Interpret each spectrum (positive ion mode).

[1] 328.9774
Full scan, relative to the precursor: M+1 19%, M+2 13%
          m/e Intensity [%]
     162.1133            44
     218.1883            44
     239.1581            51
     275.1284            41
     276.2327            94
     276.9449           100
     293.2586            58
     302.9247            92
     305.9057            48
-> Reads as inorganic or metal-containing ion. This scan alone may not settle the call. Observed at 948 s. Energy setting: 35.

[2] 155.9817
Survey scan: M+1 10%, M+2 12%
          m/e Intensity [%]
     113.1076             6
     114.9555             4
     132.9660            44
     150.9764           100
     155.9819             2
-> Reads as inorganic or metal-containing ion. Observed at 949 s. Energy setting: 35.

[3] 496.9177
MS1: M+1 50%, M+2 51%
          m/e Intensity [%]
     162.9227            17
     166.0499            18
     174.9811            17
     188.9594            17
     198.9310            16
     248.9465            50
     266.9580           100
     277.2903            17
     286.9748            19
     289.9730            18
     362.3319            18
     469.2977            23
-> Reads as inorganic or metal-containing ion. Observed at 951 s. Energy setting: 35.

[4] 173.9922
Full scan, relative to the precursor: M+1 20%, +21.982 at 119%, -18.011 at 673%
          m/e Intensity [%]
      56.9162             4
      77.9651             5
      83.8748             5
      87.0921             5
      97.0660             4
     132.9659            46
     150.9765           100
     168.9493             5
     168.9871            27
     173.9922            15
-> Reads as inorganic or metal-containing ion. Observed at 952 s. Energy setting: 35.

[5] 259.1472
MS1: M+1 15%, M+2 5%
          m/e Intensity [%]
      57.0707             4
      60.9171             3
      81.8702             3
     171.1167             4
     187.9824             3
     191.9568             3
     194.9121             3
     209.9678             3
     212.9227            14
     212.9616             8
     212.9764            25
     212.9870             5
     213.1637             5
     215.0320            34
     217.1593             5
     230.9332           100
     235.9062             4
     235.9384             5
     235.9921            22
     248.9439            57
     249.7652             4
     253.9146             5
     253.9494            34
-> Reads as inorganic or metal-containing ion. Observed at 953 s. Energy setting: 35.

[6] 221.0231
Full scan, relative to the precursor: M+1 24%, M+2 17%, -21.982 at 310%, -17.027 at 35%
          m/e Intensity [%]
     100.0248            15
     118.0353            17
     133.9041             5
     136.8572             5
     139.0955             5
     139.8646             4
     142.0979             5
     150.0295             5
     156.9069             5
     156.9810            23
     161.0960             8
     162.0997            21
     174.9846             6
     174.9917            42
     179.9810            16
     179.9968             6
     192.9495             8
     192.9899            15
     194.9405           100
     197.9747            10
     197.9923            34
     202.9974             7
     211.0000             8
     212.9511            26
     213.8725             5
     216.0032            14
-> Reads as inorganic or metal-containing ion. This scan alone may not settle the call. Observed at 954 s. Energy setting: 35.

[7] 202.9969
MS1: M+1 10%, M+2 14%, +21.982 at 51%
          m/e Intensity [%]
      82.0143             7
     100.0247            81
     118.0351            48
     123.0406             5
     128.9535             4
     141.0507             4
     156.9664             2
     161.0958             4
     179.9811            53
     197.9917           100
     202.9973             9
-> Likely magnesium adduct ion: MgC4H7N2O4S+. Observed at 954 s. Energy setting: 35.

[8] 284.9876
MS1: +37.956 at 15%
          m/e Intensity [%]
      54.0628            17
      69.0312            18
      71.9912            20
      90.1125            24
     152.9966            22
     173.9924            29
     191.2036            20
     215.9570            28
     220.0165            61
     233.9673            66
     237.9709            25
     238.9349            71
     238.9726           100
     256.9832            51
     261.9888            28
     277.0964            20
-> Reads as inorganic or metal-containing ion. Observed at 954 s. Energy setting: 35.

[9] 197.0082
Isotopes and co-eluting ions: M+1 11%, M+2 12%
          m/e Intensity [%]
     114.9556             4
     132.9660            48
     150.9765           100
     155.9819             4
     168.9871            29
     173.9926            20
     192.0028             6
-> Reads as inorganic or metal-containing ion. Observed at 956 s. Energy setting: 35.

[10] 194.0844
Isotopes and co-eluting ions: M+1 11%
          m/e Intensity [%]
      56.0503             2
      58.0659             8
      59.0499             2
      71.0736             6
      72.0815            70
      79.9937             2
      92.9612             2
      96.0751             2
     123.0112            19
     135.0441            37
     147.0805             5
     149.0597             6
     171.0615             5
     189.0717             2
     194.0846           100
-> Best ion formula, uncertain: C7H16NO3S+. Observed at 956 s. Energy setting: 35.
Peak assignments: 194.0846 = C7H16NO3S+ precursor; 123.0112 = C3H7O3S+ (C4H9N lost); 72.0815 = C4H10N+; 58.0659 = C3H8N+

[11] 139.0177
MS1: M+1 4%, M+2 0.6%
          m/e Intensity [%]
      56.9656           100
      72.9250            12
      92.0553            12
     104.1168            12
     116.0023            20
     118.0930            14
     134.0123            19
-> Likely calcium adduct ion: CaC4H7N2O+. Observed at 957 s. Energy setting: 35.

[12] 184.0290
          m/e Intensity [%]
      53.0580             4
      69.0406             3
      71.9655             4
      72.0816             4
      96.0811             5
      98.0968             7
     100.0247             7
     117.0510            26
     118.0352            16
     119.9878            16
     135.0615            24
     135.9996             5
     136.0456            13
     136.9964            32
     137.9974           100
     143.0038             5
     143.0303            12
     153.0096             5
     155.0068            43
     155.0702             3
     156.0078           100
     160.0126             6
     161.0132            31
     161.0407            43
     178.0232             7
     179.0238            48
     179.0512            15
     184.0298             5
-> Likely iron adduct ion: FeC6H12N2O+. The spectrum may be mixed. Observed at 959 s. Energy setting: 35.

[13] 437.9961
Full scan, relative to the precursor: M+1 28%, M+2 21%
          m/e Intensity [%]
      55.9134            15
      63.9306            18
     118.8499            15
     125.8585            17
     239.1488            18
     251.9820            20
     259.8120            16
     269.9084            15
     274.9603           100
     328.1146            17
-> Reads as inorganic or metal-containing ion. Observed at 961 s. Energy setting: 35.

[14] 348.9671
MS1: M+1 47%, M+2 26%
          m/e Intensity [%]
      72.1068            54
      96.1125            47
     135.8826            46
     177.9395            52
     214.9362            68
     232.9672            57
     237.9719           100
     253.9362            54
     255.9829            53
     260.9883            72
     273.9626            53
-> Reads as inorganic or metal-containing ion. Observed at 962 s. Energy setting: 35.

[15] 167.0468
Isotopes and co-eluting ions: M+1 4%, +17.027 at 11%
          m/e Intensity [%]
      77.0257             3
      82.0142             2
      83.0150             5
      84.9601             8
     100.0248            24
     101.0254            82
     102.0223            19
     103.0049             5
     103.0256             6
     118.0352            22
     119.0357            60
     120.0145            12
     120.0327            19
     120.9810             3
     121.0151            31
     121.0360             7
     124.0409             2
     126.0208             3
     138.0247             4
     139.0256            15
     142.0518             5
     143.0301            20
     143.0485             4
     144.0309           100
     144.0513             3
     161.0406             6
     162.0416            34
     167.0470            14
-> Formula: undetermined. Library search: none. Observed at 962 s. Energy setting: 35.

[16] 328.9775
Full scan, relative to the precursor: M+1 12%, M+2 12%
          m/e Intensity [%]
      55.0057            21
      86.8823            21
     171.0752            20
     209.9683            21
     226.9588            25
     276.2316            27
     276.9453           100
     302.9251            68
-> Reads as inorganic or metal-containing ion. Observed at 962 s. Energy setting: 35.

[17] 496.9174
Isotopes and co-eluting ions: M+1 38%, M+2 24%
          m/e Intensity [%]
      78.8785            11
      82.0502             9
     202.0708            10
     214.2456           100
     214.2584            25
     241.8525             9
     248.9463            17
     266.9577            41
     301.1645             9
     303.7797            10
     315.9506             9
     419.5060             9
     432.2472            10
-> Reads as inorganic or metal-containing ion. This scan alone may not settle the call. Observed at 963 s. Energy setting: 35.

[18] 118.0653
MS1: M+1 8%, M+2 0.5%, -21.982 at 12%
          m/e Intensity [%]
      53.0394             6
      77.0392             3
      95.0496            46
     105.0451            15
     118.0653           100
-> Best ion formula, uncertain: C8H8N+. Observed at 964 s. Energy setting: 35.

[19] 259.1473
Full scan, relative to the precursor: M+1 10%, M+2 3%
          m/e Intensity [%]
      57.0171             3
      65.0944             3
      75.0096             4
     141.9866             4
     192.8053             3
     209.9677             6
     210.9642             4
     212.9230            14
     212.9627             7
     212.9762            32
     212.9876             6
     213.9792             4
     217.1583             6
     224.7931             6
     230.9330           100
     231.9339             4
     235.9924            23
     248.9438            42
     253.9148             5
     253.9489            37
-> Reads as inorganic or metal-containing ion. Observed at 964 s. Energy setting: 35.

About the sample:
Instrument: Q Exactive
Run details: method: HILIC positive mode DDA; run type: blank
Title: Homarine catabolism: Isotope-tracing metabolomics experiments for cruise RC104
